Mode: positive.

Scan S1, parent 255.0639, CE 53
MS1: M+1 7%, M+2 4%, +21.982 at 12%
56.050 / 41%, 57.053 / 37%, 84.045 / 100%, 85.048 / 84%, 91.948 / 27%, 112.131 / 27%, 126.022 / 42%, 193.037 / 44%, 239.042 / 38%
[M+H]+ of C7H14N2O6S, probably Glutaurine, NC(CCC(=O)NCCS(=O)(=O)O)C(=O)O. Observed at 801 s.

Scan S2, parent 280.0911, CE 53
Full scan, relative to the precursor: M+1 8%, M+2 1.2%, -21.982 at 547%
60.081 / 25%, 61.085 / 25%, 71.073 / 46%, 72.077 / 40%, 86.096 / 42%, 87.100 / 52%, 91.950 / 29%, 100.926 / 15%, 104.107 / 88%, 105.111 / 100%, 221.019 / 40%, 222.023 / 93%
Composition C8H20NNaO6P+; not identified further. Some main peaks are unassigned, so the spectrum may be mixed. Observed at 831 s.

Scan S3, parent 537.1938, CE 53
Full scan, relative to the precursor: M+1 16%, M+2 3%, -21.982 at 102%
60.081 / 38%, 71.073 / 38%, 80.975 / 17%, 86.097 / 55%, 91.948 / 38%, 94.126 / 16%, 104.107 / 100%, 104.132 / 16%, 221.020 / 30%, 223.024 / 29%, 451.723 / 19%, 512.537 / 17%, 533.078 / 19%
Tentatively Glycero-3-phosphocholine, C[N+](C)(C)CCOP(=O)([O-])OCC(O)CO (C8H20NO6P, [2M+Na]+). This ion alone may not settle the call. Estimated probability 0.57. Observed at 838 s.
Annotated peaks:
60.081 C3H10N+
86.097 C5H12N+
104.107 C5H14NO+

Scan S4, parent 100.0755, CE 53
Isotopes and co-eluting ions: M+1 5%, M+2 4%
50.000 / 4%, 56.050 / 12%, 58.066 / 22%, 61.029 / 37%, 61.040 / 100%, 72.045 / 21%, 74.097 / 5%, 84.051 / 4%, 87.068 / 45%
Composition C5H10NO+; not identified further. Some main peaks are unassigned, so the spectrum may be mixed. Observed at 861 s.

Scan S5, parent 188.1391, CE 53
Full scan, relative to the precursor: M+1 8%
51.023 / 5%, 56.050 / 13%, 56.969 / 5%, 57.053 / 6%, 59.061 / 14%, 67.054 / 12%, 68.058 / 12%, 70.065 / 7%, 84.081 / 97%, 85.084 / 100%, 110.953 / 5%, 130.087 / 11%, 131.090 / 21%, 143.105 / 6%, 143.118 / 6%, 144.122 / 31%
Composition C8H18N3O2+; not identified further. Observed at 916 s.

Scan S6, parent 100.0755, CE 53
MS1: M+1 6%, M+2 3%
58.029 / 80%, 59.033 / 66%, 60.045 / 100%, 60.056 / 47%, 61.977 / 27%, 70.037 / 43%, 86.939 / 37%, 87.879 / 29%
Composition C5H10NO+; not identified further. Observed at 933 s.

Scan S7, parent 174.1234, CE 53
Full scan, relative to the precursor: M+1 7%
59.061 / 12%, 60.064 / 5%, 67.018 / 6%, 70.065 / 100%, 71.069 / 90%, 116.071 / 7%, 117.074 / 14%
Tentatively NIO, CC(=N)NCCCC(N)C(=O)O or a related isomer (C7H15N3O2, [M+H]+). Likely class: Carboxylic acids and derivatives. Estimated probability 0.54. Observed at 947 s.
Ranked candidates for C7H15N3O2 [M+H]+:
NIO, CC(=N)NCCCC(N)C(=O)O: 0.38
none of these: 0.62
Annotated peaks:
59.061 C2H7N2+
67.018 C4H3O+
70.065 C4H8N+
116.071 C5H10NO2+

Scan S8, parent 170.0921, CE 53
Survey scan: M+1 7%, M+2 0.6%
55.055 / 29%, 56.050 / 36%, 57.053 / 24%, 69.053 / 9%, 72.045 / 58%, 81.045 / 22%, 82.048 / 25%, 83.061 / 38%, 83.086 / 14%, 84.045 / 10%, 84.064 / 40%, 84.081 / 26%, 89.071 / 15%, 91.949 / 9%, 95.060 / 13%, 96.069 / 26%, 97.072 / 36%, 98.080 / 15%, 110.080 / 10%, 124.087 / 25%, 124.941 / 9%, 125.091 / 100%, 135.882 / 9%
Ion C7H12N3O2+, likely [M+H]+ of C7H11N3O2; structure open. Estimated probability 0.80. Observed at 950 s.
Ranked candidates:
1-Methyl-L-histidine, Cn1cnc(CC(N)C(=O)O)c1 as [M+H]+: 0.38
3-methylhistidine, C[n+]1c[nH]cc1CC(N)C(=O)O as [M+H]+: 0.07
N-Methylhistidine, CNC(Cc1cnc[nH]1)C(=O)O as [M+H]+: 0.03
none of these: 0.52
Annotated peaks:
55.055 C4H7+
56.050 C3H6N+
72.045 C3H6NO+
81.045 C4H5N2+
83.061 C4H7N2+
83.086 C6H11+
84.045 C4H6NO+
84.081 C5H10N+
89.071 C3H9N2O+
95.060 C5H7N2+
124.087 C6H10N3+

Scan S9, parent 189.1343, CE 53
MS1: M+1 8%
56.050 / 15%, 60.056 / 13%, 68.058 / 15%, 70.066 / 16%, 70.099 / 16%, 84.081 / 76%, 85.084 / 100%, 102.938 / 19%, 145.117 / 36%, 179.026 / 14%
Composition C7H17N4O2+; not identified further. Some main peaks are unassigned, so the spectrum may be mixed. Observed at 956 s.

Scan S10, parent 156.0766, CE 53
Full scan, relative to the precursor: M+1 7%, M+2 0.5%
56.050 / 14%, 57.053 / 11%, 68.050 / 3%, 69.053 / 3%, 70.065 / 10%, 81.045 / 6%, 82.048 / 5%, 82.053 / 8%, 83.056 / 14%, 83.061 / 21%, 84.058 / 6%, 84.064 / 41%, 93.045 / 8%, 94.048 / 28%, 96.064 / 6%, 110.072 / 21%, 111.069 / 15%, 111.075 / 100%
Composition C6H10N3O2+; not identified further. Some main peaks are unassigned, so the spectrum may be mixed. Observed at 962 s.

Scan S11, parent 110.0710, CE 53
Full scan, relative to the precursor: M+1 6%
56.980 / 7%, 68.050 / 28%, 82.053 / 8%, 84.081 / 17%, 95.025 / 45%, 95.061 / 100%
Composition C5H8N3+; not identified further. Observed at 973 s.

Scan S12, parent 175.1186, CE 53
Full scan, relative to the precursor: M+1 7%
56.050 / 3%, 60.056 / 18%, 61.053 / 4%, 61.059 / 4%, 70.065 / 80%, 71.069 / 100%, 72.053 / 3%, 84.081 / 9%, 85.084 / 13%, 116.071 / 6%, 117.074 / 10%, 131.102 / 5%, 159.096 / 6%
Composition C6H15N4O2+; not identified further. Some main peaks are unassigned, so the spectrum may be mixed. Observed at 982 s.

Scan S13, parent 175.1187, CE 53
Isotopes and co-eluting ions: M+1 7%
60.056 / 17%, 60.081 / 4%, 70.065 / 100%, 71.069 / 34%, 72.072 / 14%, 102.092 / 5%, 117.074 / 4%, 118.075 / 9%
Tentatively Arginine, NC(N)=NCCCC(N)C(=O)O (C6H14N4O2, [M+H]+). Likely class: Carboxylic acids and derivatives. Estimated probability 0.55. Observed at 988 s.
Ranked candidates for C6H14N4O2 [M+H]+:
Arginine, NC(N)=NCCCC(N)C(=O)O: 0.55
none of these: 0.45
Annotated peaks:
60.081 C3H10N+
70.065 C4H8N+
102.092 C5H12NO+

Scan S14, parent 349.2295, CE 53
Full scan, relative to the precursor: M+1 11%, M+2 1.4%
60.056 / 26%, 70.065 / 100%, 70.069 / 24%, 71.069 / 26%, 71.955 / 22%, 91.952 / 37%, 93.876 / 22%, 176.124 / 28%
Composition C12H29N8O4+; not identified further. This ion alone may not settle the call. Observed at 989 s.

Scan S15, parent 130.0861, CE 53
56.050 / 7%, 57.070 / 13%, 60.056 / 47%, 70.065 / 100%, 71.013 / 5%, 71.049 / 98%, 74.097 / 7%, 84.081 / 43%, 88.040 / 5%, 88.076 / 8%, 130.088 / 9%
Ion C6H12NO2+, likely [M+H]+ of C6H11NO2; structure open. Estimated probability 0.83. The spectrum may be mixed. Observed at 995 s.
Ranked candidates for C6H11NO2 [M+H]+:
4-Acetamidobutanal, CC(=O)NCCCC=O: 0.14
Pipecolic acid, O=C(O)C1CCCCN1: 0.04
none of these: 0.82
Annotated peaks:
56.050 C3H6N+
57.070 C4H9+
70.065 C4H8N+
71.013 C3H3O2+
71.049 C4H7O+
74.097 C4H12N+
84.081 C5H10N+
88.040 C3H6NO2+
88.076 C4H10NO+
130.088 C6H12NO2+ (precursor)

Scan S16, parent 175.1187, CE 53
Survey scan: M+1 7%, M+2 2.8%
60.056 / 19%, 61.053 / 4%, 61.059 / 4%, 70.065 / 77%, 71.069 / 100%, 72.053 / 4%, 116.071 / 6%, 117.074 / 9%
Composition C6H15N4O2+; not identified further. Some main peaks are unassigned, so the spectrum may be mixed. Observed at 1005 s.

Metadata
Source: Rattus norvegicus
Instrument: Thermo Q Exactive Orbitrap
Preparation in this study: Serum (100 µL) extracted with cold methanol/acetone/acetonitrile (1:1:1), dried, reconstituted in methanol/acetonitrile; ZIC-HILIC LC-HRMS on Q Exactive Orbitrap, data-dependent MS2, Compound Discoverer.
Run details: health: control (group housed); time: 3 weeks treatment; treatment: vehicle (saline); material: serum; group: Control
Data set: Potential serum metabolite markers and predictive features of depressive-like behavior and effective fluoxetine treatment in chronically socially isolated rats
